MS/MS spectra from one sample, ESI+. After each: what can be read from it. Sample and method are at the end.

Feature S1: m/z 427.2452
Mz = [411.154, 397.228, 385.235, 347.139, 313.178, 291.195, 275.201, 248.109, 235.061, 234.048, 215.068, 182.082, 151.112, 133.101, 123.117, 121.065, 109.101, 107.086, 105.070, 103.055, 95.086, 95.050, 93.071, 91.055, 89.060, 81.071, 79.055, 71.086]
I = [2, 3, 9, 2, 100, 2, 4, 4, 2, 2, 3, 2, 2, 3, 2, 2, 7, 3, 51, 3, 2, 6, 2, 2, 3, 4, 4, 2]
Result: Ion formula probably C24H36NaO5+. Retention 13.3 min.
Assigned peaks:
  m/z 385.235 C22H34NaO4+ (C2H2O lost)
  m/z 313.178 C18H26NaO3+ (C6H10O2 lost)
  m/z 275.201 C18H27O2+ (C6H9NaO3 lost)
  m/z 109.101 C8H13+
  m/z 105.070 C8H9+
  m/z 95.050 C6H7O+
  m/z 81.071 C6H9+

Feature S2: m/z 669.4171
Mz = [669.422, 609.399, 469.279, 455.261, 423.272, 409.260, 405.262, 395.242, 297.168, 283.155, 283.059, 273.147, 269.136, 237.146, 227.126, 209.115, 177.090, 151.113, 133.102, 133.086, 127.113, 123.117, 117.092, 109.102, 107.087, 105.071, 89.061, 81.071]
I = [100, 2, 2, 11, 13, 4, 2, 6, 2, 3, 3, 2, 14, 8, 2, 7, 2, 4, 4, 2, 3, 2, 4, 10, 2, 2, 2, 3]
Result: Losses from the precursor: C2H4O2 to 609.399. Small ions: 133.086 C6H13O3+, 123.117 C9H15+, 109.102 C8H13+, 105.071 C8H9+. No formula scored well. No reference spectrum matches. Retention 13.3 min.

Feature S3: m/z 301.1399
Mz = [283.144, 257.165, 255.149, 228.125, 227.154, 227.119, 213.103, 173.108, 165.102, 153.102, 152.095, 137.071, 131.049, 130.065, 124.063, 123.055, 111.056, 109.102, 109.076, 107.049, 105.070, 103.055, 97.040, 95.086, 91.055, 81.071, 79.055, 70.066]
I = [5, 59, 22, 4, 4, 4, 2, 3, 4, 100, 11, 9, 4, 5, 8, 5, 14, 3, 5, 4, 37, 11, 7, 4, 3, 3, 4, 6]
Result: Ion formula probably C13H21N2O6+. The call may need more than this one scan. Retention 13.3 min.
Assigned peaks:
  m/z 153.102 C8H13N2O+ (C5H8O5 lost)
  m/z 152.095 C8H12N2O+•
  m/z 137.071 C7H9N2O+ (C6H12O5 lost)
  m/z 131.049 C9H7O+ (C4H14N2O5 lost)
  m/z 130.065 C9H8N+ (C4H13NO6 lost)
  m/z 123.055 C6H7N2O+ (C7H14O5 lost)
  m/z 111.056 C5H7N2O+ (C8H14O5 lost)
  m/z 109.076 C6H9N2+ (C7H12O6 lost)
  m/z 107.049 C7H7O+ (C6H14N2O5 lost)
  m/z 105.070 C8H9+ (C5H12N2O6 lost)
  m/z 103.055 C8H7+ (C5H14N2O6 lost)
  m/z 97.040 C4H5N2O+
  m/z 70.066 C4H8N+

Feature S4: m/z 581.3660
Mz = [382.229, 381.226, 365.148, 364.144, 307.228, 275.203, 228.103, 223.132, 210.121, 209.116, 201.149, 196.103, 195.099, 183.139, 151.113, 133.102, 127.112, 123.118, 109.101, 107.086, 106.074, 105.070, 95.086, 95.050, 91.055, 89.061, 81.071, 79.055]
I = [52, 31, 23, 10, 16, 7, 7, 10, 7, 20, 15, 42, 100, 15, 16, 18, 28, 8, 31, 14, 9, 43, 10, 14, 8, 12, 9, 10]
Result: Small ions: 151.113 C10H15O+, 133.102 C10H13+, 127.112 C8H15O+, 109.101 C8H13+, 107.086 C8H11+, 105.070 C8H9+, 95.086 C7H11+, 95.050 C6H7O+, 91.055 C7H7+. No formula scored well. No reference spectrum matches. Retention 13.3 min.

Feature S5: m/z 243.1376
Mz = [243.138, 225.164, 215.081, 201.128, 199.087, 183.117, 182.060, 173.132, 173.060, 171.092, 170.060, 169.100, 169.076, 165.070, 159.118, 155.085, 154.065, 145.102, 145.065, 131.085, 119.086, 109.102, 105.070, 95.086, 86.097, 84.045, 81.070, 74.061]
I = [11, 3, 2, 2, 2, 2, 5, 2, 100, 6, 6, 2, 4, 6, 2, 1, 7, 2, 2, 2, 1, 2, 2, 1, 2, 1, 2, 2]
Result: Ion formula probably C16H19O2+. Retention 13.4 min.
Assigned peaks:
  m/z 243.138 C16H19O2+ (precursor)
  m/z 173.060 C11H9O2+ (C5H10 lost)
  m/z 165.070 C13H9+ (C3H10O2 lost)

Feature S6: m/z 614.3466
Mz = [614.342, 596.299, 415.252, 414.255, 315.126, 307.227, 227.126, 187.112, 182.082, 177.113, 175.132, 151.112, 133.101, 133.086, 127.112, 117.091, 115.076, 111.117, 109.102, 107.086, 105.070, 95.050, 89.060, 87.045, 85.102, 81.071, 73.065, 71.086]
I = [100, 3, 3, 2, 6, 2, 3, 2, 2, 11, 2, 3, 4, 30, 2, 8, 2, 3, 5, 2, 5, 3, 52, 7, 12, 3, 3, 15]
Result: Small ions: 151.112 C10H15O+, 133.101 C10H13+, 133.086 C6H13O3+, 117.091 C6H13O2+, 111.117 C8H15+, 109.102 C8H13+, 105.070 C8H9+, 95.050 C6H7O+, 89.060 C4H9O2+, 87.045 C4H7O2+, 85.102 C6H13+, 81.071 C6H9+, 73.065 C4H9O+. Possible markers: 133.086 (polyethylene glycol unit), 89.060 (polyethylene glycol unit). Candidate ion formulas, none certain: C31H53NO9P+ (score 0.13, explains 87%). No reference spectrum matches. Retention 13.4 min.

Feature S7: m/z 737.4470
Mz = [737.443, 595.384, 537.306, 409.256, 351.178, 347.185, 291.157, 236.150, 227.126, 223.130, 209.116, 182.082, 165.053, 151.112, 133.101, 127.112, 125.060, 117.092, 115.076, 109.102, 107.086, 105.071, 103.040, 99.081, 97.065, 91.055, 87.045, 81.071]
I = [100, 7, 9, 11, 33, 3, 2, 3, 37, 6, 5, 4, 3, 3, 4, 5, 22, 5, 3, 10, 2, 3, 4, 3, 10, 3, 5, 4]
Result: Small ions: 151.112 C10H15O+, 133.101 C10H13+, 127.112 C8H15O+, 125.060 C7H9O2+, 117.092 C6H13O2+, 115.076 C6H11O2+, 109.102 C8H13+, 107.086 C8H11+, 105.071 C8H9+, 103.040 C4H7O3+, 99.081 C6H11O+, 97.065 C6H9O+, 91.055 C7H7+, 87.045 C4H7O2+, 81.071 C6H9+. No formula scored well. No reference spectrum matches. Retention 13.4 min.

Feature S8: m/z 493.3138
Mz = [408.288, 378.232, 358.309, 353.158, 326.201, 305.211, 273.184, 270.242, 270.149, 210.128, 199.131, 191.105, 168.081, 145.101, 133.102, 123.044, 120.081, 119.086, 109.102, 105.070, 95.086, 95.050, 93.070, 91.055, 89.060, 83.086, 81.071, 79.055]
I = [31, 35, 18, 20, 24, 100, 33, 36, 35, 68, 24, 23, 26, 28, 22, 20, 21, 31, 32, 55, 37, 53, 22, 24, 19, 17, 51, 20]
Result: Small ions: 145.101 C11H13+, 133.102 C10H13+, 123.044 C7H7O2+, 120.081 C8H10N+, 119.086 C9H11+, 109.102 C8H13+, 105.070 C8H9+, 95.086 C7H11+, 95.050 C6H7O+, 93.070 C7H9+, 91.055 C7H7+, 89.060 C4H9O2+, 83.086 C6H11+, 81.071 C6H9+, 79.055 C6H7+. Possible markers: 120.081 (phenylalanine immonium), 91.055 (benzyl or tropylium), 89.060 (polyethylene glycol unit). No formula scored well. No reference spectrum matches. Retention 13.4 min.

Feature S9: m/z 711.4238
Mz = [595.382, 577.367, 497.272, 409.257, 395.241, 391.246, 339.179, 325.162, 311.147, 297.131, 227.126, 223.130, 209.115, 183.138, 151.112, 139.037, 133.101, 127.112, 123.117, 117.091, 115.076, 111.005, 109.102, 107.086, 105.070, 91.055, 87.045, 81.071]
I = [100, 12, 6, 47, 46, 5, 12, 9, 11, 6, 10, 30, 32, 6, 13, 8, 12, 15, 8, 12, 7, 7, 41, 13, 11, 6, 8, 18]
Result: Small ions: 151.112 C10H15O+, 133.101 C10H13+, 127.112 C8H15O+, 123.117 C9H15+, 117.091 C6H13O2+, 115.076 C6H11O2+, 109.102 C8H13+, 107.086 C8H11+, 105.070 C8H9+, 91.055 C7H7+, 87.045 C4H7O2+, 81.071 C6H9+. No formula scored well. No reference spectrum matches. Retention 13.4 min.

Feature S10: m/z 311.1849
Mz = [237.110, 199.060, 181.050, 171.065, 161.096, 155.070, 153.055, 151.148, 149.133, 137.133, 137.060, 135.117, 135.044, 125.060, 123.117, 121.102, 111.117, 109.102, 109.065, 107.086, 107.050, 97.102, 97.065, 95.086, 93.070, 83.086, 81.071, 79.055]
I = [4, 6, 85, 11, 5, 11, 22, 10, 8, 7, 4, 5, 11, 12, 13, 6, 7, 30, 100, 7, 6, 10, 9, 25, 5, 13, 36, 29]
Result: Ion C17H27O5+, likely [M+H]+ of C17H26O5; structure open. Retention 13.5 min.
Chance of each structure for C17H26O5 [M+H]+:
  CC(C)COC(=O)C1=C(C(=O)OCC(C)C)C2(C)CCC1O2: 0.10
  dibutyl 3-oxatricyclo[3.2.1.02,4]octane-6,7-dicarboxylate, CCCCOC(=O)C1C2CC(C3OC23)C1C(=O)OCCCC: 0.05
  something else: 0.85
Assigned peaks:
  m/z 199.060 C9H11O5+ (C8H16 lost)
  m/z 181.050 C9H9O4+ (C8H18O lost)
  m/z 171.065 C8H11O4+ (C9H16O lost)
  m/z 161.096 C11H13O+ (C6H14O4 lost)
  m/z 155.070 C8H11O3+ (C9H16O2 lost)
  m/z 153.055 C8H9O3+ (C9H18O2 lost)
  m/z 151.148 C11H19+ (C6H8O5 lost)
  m/z 149.133 C11H17+ (C6H10O5 lost)
  m/z 137.133 C10H17+ (C7H10O5 lost)
  m/z 135.117 C10H15+ (C7H12O5 lost)
  m/z 135.044 C8H7O2+ (C9H20O3 lost)
  m/z 125.060 C7H9O2+ (C10H18O3 lost)
  m/z 123.117 C9H15+ (C8H12O5 lost)
  m/z 121.102 C9H13+ (C8H14O5 lost)
  m/z 111.117 C8H15+
  m/z 109.102 C8H13+
  m/z 109.065 C7H9O+
  m/z 107.086 C8H11+
  m/z 107.050 C7H7O+
  m/z 97.102 C7H13+
  m/z 97.065 C6H9O+
  m/z 95.086 C7H11+
  m/z 93.070 C7H9+
  m/z 83.086 C6H11+
  m/z 81.071 C6H9+
  m/z 79.055 C6H7+

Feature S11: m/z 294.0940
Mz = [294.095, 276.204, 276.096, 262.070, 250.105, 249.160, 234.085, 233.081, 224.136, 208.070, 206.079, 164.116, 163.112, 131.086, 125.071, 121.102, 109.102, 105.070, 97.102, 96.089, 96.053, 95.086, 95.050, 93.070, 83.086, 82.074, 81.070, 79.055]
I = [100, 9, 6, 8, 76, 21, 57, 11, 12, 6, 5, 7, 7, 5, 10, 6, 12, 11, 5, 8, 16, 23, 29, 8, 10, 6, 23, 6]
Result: Losses from the precursor: CO2 to 250.105. Small ions: 109.102 C8H13+, 105.070 C8H9+, 97.102 C7H13+, 95.086 C7H11+, 95.050 C6H7O+, 93.070 C7H9+, 83.086 C6H11+, 81.070 C6H9+, 79.055 C6H7+. No formula scored well. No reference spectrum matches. Retention 13.5 min.

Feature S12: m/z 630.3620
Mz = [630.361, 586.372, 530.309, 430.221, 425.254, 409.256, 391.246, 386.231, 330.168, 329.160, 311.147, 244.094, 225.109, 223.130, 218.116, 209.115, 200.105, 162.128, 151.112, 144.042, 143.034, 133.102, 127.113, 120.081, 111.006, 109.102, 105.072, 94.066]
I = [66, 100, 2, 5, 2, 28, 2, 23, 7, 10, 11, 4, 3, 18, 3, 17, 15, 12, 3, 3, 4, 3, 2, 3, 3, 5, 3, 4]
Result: Small ions: 162.128 C11H16N+, 109.102 C8H13+. Candidate ion formulas, none certain: C33H53NNaO9+ (score 0.11, explains 95%). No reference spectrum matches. Retention 13.5 min.

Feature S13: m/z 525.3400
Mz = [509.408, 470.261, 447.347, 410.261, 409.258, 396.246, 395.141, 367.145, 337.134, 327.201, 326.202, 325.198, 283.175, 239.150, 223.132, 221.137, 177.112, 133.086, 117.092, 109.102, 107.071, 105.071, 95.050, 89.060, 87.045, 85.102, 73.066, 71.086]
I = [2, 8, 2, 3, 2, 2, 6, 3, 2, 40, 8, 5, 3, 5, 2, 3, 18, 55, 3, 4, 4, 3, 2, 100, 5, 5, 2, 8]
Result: Small ions: 133.086 C6H13O3+, 89.060 C4H9O2+, 71.086 C5H11+. Possible markers: 133.086 (polyethylene glycol unit), 89.060 (polyethylene glycol unit). Candidate ion formulas, none certain: C27H50NaO8+ (score 0.27, explains 72%). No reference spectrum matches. Retention 13.5 min.

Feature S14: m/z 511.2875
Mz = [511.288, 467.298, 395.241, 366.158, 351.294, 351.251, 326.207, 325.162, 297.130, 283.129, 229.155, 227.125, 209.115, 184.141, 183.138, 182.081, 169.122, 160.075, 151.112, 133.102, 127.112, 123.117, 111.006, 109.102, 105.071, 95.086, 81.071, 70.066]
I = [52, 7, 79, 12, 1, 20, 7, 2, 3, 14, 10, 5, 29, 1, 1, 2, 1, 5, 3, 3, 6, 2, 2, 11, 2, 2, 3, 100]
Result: Small ions: 127.112 C8H15O+, 109.102 C8H13+, 70.066 C4H8N+. Possible markers: 70.066 (proline immonium). No formula scored well. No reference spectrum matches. Retention 13.5 min.

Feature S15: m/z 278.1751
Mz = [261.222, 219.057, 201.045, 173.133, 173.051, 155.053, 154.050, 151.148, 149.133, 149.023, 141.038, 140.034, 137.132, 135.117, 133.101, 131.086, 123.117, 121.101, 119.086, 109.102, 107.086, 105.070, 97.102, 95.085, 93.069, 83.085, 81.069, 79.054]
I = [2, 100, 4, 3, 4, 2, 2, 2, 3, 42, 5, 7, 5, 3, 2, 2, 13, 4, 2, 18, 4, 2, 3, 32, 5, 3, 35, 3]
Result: Composition C16H24NO3+; not identified further. A better scan would help confirm this. Retention 13.6 min.
Assigned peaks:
  m/z 149.023 C8H5O3+ (C8H19N lost)
  m/z 140.034 C6H6NO3+ (C10H18 lost)
  m/z 137.132 C10H17+ (C6H7NO3 lost)
  m/z 123.117 C9H15+ (C7H9NO3 lost)
  m/z 121.101 C9H13+ (C7H11NO3 lost)
  m/z 109.102 C8H13+ (C8H11NO3 lost)
  m/z 95.085 C7H11+ (C9H13NO3 lost)
  m/z 93.069 C7H9+ (C9H15NO3 lost)
  m/z 81.069 C6H9+ (C10H15NO3 lost)

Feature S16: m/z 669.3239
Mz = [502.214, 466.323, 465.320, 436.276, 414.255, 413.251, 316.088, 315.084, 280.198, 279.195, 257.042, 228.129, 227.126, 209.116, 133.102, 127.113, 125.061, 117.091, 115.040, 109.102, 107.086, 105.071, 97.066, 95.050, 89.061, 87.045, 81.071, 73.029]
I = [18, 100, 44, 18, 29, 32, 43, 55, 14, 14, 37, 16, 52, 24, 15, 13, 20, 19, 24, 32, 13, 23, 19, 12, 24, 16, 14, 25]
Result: Small ions: 133.102 C10H13+, 127.113 C8H15O+, 117.091 C6H13O2+, 115.040 C5H7O3+, 109.102 C8H13+, 107.086 C8H11+, 87.045 C4H7O2+. No formula scored well. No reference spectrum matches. Retention 13.6 min.

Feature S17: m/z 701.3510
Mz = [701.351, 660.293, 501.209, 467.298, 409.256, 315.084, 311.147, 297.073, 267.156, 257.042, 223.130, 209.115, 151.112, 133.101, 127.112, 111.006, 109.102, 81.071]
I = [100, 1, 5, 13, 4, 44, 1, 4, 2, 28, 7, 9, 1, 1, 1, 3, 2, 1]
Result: Ion formula probably C36H54NaO12+. Retention 13.6 min.
Chance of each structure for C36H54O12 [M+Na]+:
  COC(=O)C=C1CC2OC(O)(C1)C(C)C(=O)OC1CC(C=C(C)C)OC(CC3(O)OC(CCC2O)C(C)C2(O)CCC(C)C(=O)C32)C1C: 0.12
  something else: 0.88
Assigned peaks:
  m/z 701.351 C36H54NaO12+ (precursor)
  m/z 501.209 C25H34NaO9+
  m/z 467.298 C24H44NaO7+
  m/z 409.256 C21H38NaO6+
  m/z 315.084 C15H16NaO6+
  m/z 297.073 C15H14NaO5+
  m/z 267.156 C13H24NaO4+
  m/z 257.042 C12H10NaO5+
  m/z 223.130 C11H20NaO3+
  m/z 209.115 C10H18NaO3+
  m/z 111.006 C3H4NaO3+
  m/z 109.102 C8H13+

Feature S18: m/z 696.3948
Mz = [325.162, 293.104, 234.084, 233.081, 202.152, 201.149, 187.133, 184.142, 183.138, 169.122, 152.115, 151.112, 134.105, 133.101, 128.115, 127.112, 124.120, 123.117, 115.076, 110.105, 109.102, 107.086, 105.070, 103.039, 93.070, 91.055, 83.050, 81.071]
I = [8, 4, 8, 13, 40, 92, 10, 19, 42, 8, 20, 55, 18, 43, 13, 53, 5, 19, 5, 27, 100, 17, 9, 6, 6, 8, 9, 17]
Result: Ion formula probably C36H58NO12+. This ion alone may not settle the call. Retention 13.6 min.
Assigned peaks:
  m/z 293.104 C15H17O6+
  m/z 233.081 C13H13O4+
  m/z 201.149 C11H21O3+
  m/z 187.133 C10H19O3+
  m/z 183.138 C11H19O2+
  m/z 169.122 C10H17O2+
  m/z 151.112 C10H15O+
  m/z 133.101 C10H13+
  m/z 127.112 C8H15O+
  m/z 123.117 C9H15+
  m/z 115.076 C6H11O2+
  m/z 109.102 C8H13+
  m/z 107.086 C8H11+
  m/z 105.070 C8H9+
  m/z 103.039 C4H7O3+
  m/z 93.070 C7H9+
  m/z 91.055 C7H7+
  m/z 83.050 C5H7O+
  m/z 81.071 C6H9+

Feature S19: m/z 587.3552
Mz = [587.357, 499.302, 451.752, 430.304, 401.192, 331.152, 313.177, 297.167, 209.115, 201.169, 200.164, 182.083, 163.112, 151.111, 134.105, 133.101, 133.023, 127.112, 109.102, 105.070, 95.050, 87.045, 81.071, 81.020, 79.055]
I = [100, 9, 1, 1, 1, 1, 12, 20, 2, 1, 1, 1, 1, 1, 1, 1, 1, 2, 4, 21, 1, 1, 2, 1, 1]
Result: Small ions: 133.101 C10H13+, 127.112 C8H15O+, 109.102 C8H13+, 105.070 C8H9+, 95.050 C6H7O+, 87.045 C4H7O2+, 81.071 C6H9+, 79.055 C6H7+. No formula scored well. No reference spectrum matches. Retention 13.6 min.

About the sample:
Study organism: Streptomyces
Instrument: Q Exactive
Genotype: wild type
Extract: methanol
Project: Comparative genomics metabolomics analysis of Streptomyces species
